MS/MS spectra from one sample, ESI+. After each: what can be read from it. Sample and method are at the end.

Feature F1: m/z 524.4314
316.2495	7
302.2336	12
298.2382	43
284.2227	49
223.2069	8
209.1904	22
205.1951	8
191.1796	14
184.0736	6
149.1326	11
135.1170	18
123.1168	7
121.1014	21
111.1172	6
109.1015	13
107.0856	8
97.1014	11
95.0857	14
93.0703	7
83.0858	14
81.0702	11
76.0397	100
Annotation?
[M+H]+ of C31H57NO5; a weak lead is CCCCC=CCCCCCCCC(=O)OC(CCCCCCC)CCCCCCC(=O)NCC(=O)O or something close to it. Class: Carboxylic acids and derivatives. (p = 0.51). Retention time: 771 s.
Structure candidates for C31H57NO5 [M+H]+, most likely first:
  CCCCC=CCCCCCCCC(=O)OC(CCCCCCC)CCCCCCC(=O)NCC(=O)O (0.13)
  CCCCCC=CCCCCCCCC(=O)OC(CCCCCC)CCCCCCC(=O)NCC(=O)O (0.05)
  not listed (0.82)
Peak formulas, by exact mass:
  316.2495 C17H34NO4+
  302.2336 C16H32NO4+
  298.2382 C17H32NO3+
  284.2227 C16H30NO3+
  223.2069 C15H27O+
  209.1904 C14H25O+
  205.1951 C15H25+
  191.1796 C14H23+
  149.1326 C11H17+
  135.1170 C10H15+
  123.1168 C9H15+
  121.1014 C9H13+
  111.1172 C8H15+
  109.1015 C8H13+
  107.0856 C8H11+
  97.1014 C7H13+
  95.0857 C7H11+
  93.0703 C7H9+
  83.0858 C6H11+
  81.0702 C6H9+
  76.0397 C2H6NO2+

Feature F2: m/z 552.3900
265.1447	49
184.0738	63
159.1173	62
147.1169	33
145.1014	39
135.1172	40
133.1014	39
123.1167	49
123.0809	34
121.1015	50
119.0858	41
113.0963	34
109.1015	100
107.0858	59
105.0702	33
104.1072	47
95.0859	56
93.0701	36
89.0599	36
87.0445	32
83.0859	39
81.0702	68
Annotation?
By mass alone: 159.1173 C12H15+, 147.1169 C11H15+, 145.1014 C11H13+, 135.1172 C10H15+, 123.1167 C9H15+, 123.0809 C8H11O+, 121.1015 C9H13+, 119.0858 C9H11+, 113.0963 C7H13O+, 109.1015 C8H13+, 107.0858 C8H11+, 105.0702 C8H9+, 104.1072 C5H14NO+, 95.0859 C7H11+, 93.0701 C7H9+, 89.0599 C4H9O2+, 87.0445 C4H7O2+, 83.0859 C6H11+, 81.0702 C6H9+. Retention time: 671 s.

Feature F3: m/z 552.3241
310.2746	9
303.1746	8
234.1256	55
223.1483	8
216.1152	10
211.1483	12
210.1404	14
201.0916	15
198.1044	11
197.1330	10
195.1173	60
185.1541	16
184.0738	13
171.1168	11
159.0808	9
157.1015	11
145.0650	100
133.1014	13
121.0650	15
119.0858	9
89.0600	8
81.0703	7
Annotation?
By mass alone: 171.1168 C13H15+, 157.1015 C12H13+, 121.0650 C8H9O+, 119.0858 C9H11+, 89.0600 C4H9O2+, 81.0703 C6H9+. Ranked ion formulas (unconfirmed): C33H47NO4P+, score 0.17. Retention time: 700 s.

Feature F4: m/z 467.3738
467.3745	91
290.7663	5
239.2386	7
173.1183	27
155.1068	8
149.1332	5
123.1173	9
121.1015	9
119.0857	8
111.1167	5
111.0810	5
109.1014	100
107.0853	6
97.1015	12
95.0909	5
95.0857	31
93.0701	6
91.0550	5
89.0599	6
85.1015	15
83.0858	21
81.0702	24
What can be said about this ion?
Ion formula probably C28H51O5+. Retention time: 742 s.
Peak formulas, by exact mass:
  467.3745 C28H51O5+ precursor
  173.1183 C9H17O3+
  155.1068 C9H15O2+
  149.1332 C11H17+
  123.1173 C9H15+
  121.1015 C9H13+
  119.0857 C9H11+
  111.1167 C8H15+
  111.0810 C7H11O+
  109.1014 C8H13+
  107.0853 C8H11+
  97.1015 C7H13+
  95.0857 C7H11+
  93.0701 C7H9+
  91.0550 C7H7+
  85.1015 C6H13+
  83.0858 C6H11+
  81.0702 C6H9+

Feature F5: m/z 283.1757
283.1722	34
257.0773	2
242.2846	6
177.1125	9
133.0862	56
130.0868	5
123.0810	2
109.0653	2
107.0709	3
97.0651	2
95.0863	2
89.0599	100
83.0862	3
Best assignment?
[M+H]+ of C12H26O7; probably Hexaethylene glycol, OCCOCCOCCOCCOCCOCCO or a near isomer. (p = 0.76). Retention time: 735 s.
Structure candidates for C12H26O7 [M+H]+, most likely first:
  Hexaethylene glycol, OCCOCCOCCOCCOCCOCCO (0.45)
  not listed (0.55)
Peak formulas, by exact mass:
  177.1125 C8H17O4+
  89.0599 C4H9O2+

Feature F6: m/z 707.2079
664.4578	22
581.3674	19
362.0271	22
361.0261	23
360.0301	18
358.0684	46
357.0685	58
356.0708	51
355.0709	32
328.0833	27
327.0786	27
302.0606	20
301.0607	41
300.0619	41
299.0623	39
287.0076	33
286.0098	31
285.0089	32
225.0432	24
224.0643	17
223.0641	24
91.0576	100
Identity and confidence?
Not annotated. Retention time: 773 s.

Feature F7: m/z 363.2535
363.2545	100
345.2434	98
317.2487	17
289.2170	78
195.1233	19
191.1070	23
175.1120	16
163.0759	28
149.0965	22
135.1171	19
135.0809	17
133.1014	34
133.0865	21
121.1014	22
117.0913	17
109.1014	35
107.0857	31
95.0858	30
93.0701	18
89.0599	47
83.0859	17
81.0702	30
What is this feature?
Ion C22H35O4+, likely [M+H]+ of C22H34O4; structure open. (p = 0.75). Retention time: 650 s.
Peak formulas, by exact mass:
  363.2545 C22H35O4+ precursor
  345.2434 C22H33O3+ (H2O lost)
  317.2487 C21H33O2+ (CH2O2 lost)
  289.2170 C19H29O2+ (C3H6O2 lost)
  191.1070 C12H15O2+
  175.1120 C12H15O+
  163.0759 C10H11O2+
  149.0965 C10H13O+
  135.1171 C10H15+
  135.0809 C9H11O+
  121.1014 C9H13+
  117.0913 C6H13O2+
  109.1014 C8H13+
  107.0857 C8H11+
  95.0858 C7H11+
  93.0701 C7H9+
  83.0859 C6H11+
  81.0702 C6H9+

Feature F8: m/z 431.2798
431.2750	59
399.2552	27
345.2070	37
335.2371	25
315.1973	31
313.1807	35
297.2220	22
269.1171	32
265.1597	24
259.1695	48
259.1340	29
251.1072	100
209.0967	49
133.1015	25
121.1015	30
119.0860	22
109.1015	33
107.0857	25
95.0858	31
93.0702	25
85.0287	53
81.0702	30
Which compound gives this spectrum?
By mass alone: 121.1015 C9H13+, 119.0860 C9H11+, 109.1015 C8H13+, 107.0857 C8H11+, 95.0858 C7H11+, 93.0702 C7H9+, 85.0287 C4H5O2+, 81.0702 C6H9+. Ranked ion formulas (unconfirmed): C26H39O5+, score 0.48. Retention time: 646 s.

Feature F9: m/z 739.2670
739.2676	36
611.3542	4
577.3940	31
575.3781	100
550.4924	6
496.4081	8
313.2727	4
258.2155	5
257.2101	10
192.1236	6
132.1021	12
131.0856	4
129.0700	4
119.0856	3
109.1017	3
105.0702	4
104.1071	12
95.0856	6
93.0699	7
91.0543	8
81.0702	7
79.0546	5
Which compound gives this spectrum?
By mass alone: 132.1021 C6H14NO2+, 104.1071 C5H14NO+, 95.0856 C7H11+, 93.0699 C7H9+, 91.0543 C7H7+, 81.0702 C6H9+. Retention time: 715 s.

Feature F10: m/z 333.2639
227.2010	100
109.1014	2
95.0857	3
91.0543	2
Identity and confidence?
[M+H]+ of C18H36O5; a weak lead is 2-[2-(2-hydroxyethoxy)ethoxy]ethyl dodecanoate, CCCCCCCCCCCC(=O)OCCOCCOCCO or something close to it. (p = 0.68). Retention time: 640 s.
Structure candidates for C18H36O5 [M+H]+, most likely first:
  2-[2-(2-hydroxyethoxy)ethoxy]ethyl dodecanoate, CCCCCCCCCCCC(=O)OCCOCCOCCO (0.68)
  not listed (0.32)
Peak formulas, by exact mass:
  227.2010 C14H27O2+

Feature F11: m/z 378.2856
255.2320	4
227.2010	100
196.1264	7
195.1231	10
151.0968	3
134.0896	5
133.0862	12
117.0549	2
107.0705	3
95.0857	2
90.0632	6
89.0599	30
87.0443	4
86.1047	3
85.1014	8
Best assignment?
Ion C19H40NO6+, likely [M+NH4]+ of C19H36O6; structure open. (p = 0.90). Retention time: 660 s.
Structure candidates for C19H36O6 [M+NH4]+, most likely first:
  3-[2-(2-dodecanoyloxyethoxy)ethoxy]propanoic acid, CCCCCCCCCCCC(=O)OCCOCCOCCC(=O)O (0.33)
  2-[2-(2-methoxy-2-oxoethoxy)ethoxy]ethyl dodecanoate, CCCCCCCCCCCC(=O)OCCOCCOCC(=O)OC (0.13)
  not listed (0.54)
Peak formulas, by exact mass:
  227.2010 C14H27O2+
  195.1231 C8H19O5+
  89.0599 C4H9O2+
  85.1014 C6H13+

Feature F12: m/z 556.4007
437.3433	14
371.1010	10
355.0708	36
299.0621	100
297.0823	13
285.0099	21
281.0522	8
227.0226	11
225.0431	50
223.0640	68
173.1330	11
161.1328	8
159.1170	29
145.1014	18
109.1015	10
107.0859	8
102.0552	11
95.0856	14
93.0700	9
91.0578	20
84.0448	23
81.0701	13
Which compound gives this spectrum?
Ion formula C34H54NO5+; adduct and structure open. (p = 1.00). Retention time: 698 s.
Peak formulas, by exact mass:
  437.3433 C30H45O2+
  225.0431 C13H7NO3+•
  223.0640 C14H9NO2+•
  173.1330 C13H17+
  161.1328 C12H17+
  159.1170 C12H15+
  145.1014 C11H13+
  109.1015 C8H13+
  107.0859 C8H11+
  102.0552 C4H8NO2+
  95.0856 C7H11+
  93.0700 C7H9+
  84.0448 C4H6NO+
  81.0701 C6H9+

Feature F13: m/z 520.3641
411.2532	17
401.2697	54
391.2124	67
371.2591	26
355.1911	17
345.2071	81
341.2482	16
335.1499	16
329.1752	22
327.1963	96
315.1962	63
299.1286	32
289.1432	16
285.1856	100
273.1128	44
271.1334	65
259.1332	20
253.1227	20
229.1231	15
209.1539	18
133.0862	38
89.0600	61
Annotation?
Ion C30H50NO6+, likely [M+NH4]+ of C30H46O6; structure open. (p = 0.86). Retention time: 663 s.
Peak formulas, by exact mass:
  401.2697 C25H37O4+
  391.2124 C22H31O6+
  371.2591 C24H35O3+
  345.2071 C21H29O4+
  341.2482 C23H33O2+
  335.1499 C18H23O6+
  315.1962 C20H27O3+
  289.1432 C17H21O4+
  285.1856 C19H25O2+
  273.1128 C16H17O4+
  271.1334 C17H19O3+
  259.1332 C16H19O3+
  253.1227 C17H17O2+
  229.1231 C15H17O2+
  209.1539 C13H21O2+

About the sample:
Source given for the study: environmental samples
Mass spectrometer: Q Exactive
Preparation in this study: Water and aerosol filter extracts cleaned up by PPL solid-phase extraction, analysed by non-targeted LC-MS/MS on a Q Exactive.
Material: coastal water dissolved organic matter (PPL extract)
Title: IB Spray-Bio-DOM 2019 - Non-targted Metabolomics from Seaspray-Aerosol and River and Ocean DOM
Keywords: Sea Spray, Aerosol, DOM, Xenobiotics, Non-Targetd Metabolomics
